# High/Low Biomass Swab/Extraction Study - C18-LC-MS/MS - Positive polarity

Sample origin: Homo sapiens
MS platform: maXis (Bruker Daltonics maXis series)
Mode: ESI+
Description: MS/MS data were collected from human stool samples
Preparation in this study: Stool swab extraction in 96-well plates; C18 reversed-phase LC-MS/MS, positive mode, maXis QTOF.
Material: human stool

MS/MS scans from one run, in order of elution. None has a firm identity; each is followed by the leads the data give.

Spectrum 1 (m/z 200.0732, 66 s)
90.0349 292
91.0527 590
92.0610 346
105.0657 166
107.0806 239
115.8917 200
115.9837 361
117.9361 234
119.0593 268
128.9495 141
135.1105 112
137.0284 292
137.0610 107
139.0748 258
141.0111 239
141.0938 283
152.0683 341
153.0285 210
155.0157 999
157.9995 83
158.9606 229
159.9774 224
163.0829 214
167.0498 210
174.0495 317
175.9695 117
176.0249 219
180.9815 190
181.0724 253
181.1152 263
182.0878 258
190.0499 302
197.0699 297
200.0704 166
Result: Mass differences fit C2H7N to 155.0157, CH4S to 152.0683. By mass alone: 107.0806 C3H11N2O2+, 90.0349 C6H4N+.

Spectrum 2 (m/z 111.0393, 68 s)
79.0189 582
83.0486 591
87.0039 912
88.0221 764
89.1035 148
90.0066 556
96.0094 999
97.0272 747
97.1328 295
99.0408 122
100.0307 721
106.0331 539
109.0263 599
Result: No confident match or formula.

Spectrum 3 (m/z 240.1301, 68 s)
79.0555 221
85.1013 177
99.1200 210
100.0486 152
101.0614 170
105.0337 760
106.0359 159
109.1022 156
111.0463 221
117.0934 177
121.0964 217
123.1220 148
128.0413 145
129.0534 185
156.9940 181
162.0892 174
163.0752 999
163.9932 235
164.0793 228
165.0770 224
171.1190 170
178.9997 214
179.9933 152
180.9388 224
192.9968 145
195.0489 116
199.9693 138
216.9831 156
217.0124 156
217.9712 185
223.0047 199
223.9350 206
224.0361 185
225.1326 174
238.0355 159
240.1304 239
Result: Ion formula probably C13H19O4+. What was isolated is the M+1 isotope of that ion.

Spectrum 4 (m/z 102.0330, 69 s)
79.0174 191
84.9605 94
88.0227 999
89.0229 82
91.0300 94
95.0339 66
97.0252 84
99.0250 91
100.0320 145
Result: No confident match or formula.

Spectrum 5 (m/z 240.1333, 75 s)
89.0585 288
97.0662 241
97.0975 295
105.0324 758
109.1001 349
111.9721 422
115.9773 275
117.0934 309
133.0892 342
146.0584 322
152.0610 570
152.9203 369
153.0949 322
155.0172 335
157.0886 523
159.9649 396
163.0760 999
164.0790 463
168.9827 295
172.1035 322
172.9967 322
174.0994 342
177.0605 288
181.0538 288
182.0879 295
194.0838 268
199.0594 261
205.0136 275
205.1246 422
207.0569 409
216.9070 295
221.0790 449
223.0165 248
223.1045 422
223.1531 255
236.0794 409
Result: Ion formula probably C13H19O4+. What was isolated is the M+1 isotope of that ion.

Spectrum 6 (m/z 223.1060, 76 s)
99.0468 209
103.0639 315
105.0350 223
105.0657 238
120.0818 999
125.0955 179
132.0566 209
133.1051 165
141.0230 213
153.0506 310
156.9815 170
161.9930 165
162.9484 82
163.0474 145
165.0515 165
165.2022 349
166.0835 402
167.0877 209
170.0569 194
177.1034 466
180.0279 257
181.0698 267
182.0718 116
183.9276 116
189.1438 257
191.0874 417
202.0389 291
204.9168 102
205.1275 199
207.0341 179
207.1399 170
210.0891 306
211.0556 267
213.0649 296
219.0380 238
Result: Ion formula probably C11H15N2O3+. A better scan would help confirm this. Some main peaks are unassigned, so the spectrum may be mixed.

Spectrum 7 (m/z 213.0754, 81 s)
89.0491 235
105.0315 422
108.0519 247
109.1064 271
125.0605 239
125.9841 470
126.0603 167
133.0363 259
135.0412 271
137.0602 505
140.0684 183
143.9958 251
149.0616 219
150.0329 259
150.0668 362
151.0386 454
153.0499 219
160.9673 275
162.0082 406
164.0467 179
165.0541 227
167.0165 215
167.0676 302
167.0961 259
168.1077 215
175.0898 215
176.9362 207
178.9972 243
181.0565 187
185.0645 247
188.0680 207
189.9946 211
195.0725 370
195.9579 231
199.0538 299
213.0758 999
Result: Ion formula probably C10H13O5+. Some main peaks are unassigned, so the spectrum may be mixed.

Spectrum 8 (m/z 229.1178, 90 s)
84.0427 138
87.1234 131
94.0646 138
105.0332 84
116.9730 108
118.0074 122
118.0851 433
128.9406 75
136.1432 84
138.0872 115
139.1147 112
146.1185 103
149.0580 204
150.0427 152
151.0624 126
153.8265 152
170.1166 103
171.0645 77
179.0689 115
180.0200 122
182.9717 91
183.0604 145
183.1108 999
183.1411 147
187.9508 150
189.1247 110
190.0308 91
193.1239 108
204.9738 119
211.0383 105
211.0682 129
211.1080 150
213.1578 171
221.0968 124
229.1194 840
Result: The ion is C10H17N2O4+. A better scan would help confirm this.

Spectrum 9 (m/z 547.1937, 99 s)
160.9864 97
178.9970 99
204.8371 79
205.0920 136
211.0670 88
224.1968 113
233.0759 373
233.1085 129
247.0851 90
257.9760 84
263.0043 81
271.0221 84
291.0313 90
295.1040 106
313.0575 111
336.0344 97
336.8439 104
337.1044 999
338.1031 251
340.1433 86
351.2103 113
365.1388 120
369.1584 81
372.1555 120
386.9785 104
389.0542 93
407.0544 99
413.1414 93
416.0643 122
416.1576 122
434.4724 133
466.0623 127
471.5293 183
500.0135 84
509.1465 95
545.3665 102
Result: Formula candidates: C26H31N2O11+ (score 0.08, explains 65%).

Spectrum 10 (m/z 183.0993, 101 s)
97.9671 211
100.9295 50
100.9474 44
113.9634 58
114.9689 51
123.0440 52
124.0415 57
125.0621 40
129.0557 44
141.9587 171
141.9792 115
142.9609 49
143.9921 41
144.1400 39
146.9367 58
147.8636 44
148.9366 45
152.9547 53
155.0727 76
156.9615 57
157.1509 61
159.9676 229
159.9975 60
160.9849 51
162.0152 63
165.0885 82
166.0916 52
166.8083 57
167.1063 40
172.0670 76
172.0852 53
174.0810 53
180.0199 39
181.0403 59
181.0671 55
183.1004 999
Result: Ion formula probably C6H11N6O+. This spectrum alone may not be enough to confirm it.

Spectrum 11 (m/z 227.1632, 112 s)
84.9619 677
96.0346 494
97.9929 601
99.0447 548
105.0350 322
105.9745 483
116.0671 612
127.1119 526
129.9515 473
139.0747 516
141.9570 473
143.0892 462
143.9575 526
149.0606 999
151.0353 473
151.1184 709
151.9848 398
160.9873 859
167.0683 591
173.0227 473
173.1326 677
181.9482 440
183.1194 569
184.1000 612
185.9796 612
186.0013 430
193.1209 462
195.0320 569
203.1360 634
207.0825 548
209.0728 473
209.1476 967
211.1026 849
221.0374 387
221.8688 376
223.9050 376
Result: Ion formula probably C13H23O3+. A better scan would help confirm this. Some main peaks are unassigned, so the spectrum may be mixed.

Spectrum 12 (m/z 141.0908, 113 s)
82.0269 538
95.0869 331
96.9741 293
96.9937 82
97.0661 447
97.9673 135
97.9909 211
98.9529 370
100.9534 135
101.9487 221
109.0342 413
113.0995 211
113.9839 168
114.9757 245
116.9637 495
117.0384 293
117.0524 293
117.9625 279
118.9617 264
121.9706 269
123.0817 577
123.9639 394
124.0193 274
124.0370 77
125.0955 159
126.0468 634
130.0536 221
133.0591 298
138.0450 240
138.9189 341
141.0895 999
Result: By mass alone: 123.0817 C8H11O+, 97.0661 C6H9O+, 95.0869 C7H11+.

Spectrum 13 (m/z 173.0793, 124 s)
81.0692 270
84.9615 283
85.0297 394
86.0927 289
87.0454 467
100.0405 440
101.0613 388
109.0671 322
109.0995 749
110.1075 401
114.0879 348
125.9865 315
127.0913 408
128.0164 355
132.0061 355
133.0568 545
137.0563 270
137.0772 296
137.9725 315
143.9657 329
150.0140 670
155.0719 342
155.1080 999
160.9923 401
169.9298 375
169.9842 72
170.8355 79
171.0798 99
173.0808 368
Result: By mass alone: 101.0613 C5H9O2+, 100.0405 C4H6NO2+.

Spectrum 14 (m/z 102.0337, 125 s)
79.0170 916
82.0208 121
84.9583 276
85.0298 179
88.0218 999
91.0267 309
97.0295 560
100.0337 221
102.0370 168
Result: By mass alone: 85.0298 C4H5O2+.

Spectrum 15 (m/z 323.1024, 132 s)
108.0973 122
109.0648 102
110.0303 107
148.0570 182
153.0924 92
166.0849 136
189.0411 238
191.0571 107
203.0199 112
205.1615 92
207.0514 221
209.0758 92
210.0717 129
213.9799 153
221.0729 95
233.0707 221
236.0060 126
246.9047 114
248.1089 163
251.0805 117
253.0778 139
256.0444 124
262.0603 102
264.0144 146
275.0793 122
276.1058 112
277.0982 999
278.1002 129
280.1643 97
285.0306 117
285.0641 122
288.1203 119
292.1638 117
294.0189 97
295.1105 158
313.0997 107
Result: Formula candidates: C18H15N2O4+ (score 0.65, explains 61%). If right, neutral C18H14N2O4, [M+H]+. Under C18H15N2O4+: assigned ions: 295.1105 C17H15N2O3+, 277.0982 C17H13N2O2+, 275.0793 C17H11N2O2+, 251.0805 C15H11N2O2+, 248.1089 C17H14NO+, 233.0707 C15H9N2O+, 221.0729 C14H9N2O+, 109.0648 C7H9O+. Mass differences fit CH2O2 to 277.0982.

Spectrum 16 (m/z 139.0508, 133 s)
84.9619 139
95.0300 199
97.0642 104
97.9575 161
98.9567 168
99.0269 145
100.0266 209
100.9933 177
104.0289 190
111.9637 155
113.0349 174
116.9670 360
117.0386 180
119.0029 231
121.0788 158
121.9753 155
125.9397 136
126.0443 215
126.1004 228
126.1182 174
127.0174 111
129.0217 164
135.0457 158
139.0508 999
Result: Ion formula probably C6H7N2O2+. Some main peaks are unassigned, so the spectrum may be mixed.
